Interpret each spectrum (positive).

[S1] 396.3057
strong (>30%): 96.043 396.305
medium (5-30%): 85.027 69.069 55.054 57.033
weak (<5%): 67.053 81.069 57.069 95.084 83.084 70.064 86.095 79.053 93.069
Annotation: Small ions: 57.033 C3H5O+, 55.054 C4H7+. No formula scored well. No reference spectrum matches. It comes off at 394 s.

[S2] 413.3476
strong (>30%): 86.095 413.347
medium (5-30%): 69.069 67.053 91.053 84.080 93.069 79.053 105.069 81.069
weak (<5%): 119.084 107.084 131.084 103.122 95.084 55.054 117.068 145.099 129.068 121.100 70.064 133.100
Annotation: Small ions: 69.069 C5H9+, 67.053 C5H7+. No formula scored well. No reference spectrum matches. It comes off at 397 s.

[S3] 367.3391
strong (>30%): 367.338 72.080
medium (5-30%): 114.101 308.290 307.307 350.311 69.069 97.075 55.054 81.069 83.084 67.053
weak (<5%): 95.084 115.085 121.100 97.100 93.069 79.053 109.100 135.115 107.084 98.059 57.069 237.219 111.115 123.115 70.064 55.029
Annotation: Precursor loses NH3 to 350.311. Small ions: 67.053 C5H7+, 55.054 C4H7+. No formula scored well. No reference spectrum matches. It comes off at 391 s.

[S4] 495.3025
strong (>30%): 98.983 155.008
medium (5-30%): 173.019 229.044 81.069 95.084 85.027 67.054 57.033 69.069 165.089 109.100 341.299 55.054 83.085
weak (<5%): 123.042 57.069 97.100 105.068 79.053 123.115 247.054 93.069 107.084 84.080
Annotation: Small ions: 69.069 C5H9+, 67.054 C5H7+, 57.033 C3H5O+, 55.054 C4H7+. No formula scored well. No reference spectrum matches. It comes off at 389 s.

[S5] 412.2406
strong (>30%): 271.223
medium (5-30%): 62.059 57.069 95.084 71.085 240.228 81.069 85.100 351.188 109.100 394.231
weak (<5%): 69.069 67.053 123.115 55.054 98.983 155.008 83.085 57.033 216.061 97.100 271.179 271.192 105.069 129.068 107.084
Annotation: Small ions: 71.085 C5H11+, 62.059 C2H8NO+, 57.069 C4H9+. No formula scored well. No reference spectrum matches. It comes off at 392 s.

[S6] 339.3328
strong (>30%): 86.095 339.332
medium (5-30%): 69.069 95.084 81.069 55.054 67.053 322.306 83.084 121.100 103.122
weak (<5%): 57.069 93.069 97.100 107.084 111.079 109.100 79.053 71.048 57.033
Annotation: Small ions: 69.069 C5H9+, 67.053 C5H7+, 55.054 C4H7+. No formula scored well. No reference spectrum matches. It comes off at 390 s.

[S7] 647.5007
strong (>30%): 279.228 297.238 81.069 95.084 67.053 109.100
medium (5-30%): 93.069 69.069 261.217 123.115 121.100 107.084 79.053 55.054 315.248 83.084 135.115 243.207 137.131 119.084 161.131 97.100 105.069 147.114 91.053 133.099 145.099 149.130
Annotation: Small ions: 67.053 C5H7+, 55.054 C4H7+. No formula scored well. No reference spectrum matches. It comes off at 394 s.

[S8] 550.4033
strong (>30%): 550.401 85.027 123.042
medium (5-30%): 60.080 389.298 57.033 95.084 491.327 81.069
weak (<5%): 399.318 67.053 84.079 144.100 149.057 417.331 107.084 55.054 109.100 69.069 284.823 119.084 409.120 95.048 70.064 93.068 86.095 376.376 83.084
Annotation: Small ions: 60.080 C3H10N+, 57.033 C3H5O+. No formula scored well. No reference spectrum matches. It comes off at 396 s.

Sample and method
Species: Mus musculus
Instrument: Q Exactive
Sample: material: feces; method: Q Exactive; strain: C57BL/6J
Title: Hyperglycemic Gut Antibiotic Resilience
